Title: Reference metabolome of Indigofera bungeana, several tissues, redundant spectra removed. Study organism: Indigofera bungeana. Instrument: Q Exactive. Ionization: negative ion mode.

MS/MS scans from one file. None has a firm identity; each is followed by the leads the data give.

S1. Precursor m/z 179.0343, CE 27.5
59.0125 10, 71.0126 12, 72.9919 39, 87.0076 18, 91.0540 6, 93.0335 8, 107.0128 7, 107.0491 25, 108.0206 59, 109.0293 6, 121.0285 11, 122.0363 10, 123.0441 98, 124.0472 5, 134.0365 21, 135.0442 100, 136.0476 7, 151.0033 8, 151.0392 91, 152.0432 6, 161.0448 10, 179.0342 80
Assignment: Mass differences fit CO to 151.0392, CO2 to 135.0442. Low-mass fragments fit 122.0363 C5H4N3O-, 109.0293 C6H5O2-, 108.0206 C4H2N3O-. No formula scored well. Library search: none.

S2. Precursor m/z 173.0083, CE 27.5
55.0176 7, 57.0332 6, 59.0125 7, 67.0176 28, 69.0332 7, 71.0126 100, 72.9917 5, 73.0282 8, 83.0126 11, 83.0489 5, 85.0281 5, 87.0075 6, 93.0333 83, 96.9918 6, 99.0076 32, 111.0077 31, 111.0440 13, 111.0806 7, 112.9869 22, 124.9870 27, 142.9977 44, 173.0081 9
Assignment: Mass differences fit CH2O to 142.9977, C2H4O2 to 112.9869, C2H2O3 to 99.0076. Composition C6H5O6-; not identified further.

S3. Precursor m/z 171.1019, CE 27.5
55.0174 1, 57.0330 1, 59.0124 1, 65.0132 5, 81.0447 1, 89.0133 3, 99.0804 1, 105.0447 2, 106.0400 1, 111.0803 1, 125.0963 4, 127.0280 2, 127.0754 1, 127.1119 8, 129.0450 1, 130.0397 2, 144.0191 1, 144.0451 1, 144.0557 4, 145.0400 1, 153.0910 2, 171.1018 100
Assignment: Mass differences fit H2O to 153.0910, CO2 to 127.1119, CH2O2 to 125.0963. No formula scored well. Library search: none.

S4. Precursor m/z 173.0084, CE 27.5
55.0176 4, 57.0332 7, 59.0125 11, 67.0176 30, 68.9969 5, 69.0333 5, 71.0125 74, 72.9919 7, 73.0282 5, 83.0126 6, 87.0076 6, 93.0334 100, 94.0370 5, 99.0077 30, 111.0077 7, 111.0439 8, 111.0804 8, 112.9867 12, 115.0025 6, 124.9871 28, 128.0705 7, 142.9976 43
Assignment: Mass differences fit CH2O to 142.9976, C2H4O2 to 112.9867, C2H2O3 to 99.0077. Composition C6H5O6-; not identified further.

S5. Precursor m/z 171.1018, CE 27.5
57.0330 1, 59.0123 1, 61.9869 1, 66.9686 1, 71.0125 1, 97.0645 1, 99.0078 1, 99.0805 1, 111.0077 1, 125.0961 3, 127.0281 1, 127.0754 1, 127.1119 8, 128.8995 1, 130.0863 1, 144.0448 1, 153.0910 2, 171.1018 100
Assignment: Mass differences fit H2O to 153.0910, CO2 to 127.1119, CH2O2 to 125.0961. No formula scored well. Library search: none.

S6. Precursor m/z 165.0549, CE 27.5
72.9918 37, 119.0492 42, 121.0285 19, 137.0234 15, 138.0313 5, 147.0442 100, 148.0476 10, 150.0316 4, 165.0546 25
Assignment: Mass differences fit H2O to 147.0442, C2H4 to 137.0234, CH2O2 to 119.0492. No formula scored well. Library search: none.

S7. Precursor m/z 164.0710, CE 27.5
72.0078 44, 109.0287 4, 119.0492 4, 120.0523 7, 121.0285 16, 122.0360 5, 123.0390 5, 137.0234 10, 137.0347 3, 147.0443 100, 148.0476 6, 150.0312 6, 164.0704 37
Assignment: Mass differences fit NH3 to 147.0443. Low-mass fragments fit 122.0360 C5H4N3O-. No formula scored well. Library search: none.

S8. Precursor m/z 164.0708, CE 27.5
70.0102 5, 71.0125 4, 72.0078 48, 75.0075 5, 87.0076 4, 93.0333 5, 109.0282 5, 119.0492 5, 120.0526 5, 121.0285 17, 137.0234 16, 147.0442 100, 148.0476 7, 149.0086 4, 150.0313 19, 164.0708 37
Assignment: Mass differences fit NH3 to 147.0442. No formula scored well. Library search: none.

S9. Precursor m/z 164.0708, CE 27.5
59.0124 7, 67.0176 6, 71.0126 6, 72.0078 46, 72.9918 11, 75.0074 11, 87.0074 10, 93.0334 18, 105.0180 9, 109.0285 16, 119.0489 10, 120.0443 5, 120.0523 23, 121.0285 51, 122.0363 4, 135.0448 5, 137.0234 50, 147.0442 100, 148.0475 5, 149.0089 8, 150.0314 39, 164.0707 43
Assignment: Mass differences fit NH3 to 147.0442. No formula scored well. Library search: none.

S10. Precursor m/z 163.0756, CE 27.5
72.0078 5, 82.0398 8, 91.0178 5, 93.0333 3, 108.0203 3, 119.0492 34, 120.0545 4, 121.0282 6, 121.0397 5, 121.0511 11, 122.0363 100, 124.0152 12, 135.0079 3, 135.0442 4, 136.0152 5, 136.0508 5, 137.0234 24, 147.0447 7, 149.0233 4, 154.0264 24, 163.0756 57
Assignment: Low-mass fragments fit 122.0363 C5H4N3O-. No formula scored well. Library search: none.

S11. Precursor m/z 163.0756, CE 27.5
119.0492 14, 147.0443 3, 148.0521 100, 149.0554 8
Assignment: Formula candidates: C5H12ClN4-, score 0.27. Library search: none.

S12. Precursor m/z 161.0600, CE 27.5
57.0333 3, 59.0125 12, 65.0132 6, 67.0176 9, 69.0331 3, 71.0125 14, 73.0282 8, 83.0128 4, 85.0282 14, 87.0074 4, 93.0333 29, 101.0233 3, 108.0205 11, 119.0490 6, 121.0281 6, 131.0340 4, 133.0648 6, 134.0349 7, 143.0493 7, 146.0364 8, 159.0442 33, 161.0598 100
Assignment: Mass differences fit H2O to 143.0493, CO to 133.0648, C2H2O to 119.0490, C6H6 to 83.0128. Low-mass fragments fit 108.0205 C4H2N3O-. No formula scored well. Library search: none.

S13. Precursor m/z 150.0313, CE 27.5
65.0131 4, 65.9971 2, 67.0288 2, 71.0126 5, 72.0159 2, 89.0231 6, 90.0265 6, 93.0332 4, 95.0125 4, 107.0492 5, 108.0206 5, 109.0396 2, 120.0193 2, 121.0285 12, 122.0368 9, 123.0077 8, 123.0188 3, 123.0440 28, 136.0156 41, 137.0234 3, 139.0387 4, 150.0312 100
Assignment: Mass differences fit CO to 122.0368, C2H2O to 108.0206. Fragment formulas: 122.0368 C5H4N3O-, 108.0206 C4H2N3O-. Likely formula C6H5N3O2 ([M-H]-, ion C6H4N3O2-).

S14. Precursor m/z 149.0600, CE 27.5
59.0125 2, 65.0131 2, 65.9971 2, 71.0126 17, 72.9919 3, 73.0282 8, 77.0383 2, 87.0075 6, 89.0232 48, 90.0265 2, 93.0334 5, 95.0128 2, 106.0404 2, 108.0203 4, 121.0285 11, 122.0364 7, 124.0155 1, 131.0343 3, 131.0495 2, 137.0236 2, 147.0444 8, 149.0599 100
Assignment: Mass differences fit C2H4 to 121.0285, C6H6 to 71.0126. Low-mass fragments fit 122.0364 C5H4N3O-, 108.0203 C4H2N3O-. No formula scored well. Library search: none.

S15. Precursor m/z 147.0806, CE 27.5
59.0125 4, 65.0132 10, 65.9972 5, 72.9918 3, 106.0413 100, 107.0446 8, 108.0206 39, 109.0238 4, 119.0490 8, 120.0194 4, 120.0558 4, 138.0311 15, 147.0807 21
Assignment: Low-mass fragments fit 106.0413 C5H4N3-. No formula scored well. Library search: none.

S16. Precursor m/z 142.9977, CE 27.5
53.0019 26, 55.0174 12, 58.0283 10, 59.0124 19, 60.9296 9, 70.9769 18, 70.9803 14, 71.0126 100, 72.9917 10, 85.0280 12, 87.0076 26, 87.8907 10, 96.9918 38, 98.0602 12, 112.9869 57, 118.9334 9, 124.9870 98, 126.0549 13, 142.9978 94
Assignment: Mass differences fit H2O to 124.9870, CH2O to 112.9869, CH2O2 to 96.9918. No formula scored well. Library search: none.

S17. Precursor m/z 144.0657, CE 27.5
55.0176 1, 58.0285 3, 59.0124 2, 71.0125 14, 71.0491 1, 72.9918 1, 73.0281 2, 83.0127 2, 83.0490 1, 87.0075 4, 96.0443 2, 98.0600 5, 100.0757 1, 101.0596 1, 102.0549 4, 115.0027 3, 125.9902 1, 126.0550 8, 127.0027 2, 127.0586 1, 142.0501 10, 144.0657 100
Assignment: Mass differences fit H2O to 126.0550, C2H2O to 102.0549, CH2O2 to 98.0600. No formula scored well. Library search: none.

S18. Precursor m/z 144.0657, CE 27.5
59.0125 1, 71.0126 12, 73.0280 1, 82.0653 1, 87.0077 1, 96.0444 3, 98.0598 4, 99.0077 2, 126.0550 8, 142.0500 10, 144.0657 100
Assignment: Mass differences fit H2O to 126.0550, C2H7N to 99.0077, CH2O2 to 98.0598. No formula scored well. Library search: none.

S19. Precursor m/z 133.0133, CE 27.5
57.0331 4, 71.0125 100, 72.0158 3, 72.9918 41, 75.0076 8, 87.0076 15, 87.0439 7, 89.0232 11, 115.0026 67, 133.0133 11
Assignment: Mass differences fit H2O to 115.0026, CO2 to 89.0232, CH2O2 to 87.0076, C2H4O2 to 72.9918. No formula scored well. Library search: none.

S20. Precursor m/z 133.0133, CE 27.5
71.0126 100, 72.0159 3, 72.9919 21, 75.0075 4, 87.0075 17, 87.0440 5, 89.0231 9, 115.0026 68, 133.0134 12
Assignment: Mass differences fit H2O to 115.0026, CH2O2 to 87.0075, C2H4O2 to 72.9919. No formula scored well. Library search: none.

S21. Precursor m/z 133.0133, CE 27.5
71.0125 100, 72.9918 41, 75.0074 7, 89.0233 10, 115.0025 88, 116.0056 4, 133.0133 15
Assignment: Mass differences fit H2O to 115.0025, CO2 to 89.0233, C2H4O2 to 72.9918. No formula scored well. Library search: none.

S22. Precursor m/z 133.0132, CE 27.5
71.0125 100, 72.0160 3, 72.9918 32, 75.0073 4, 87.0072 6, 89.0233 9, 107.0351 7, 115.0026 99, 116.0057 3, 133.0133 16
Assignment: Mass differences fit H2O to 115.0026, C2H4O2 to 72.9918. No formula scored well. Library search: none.
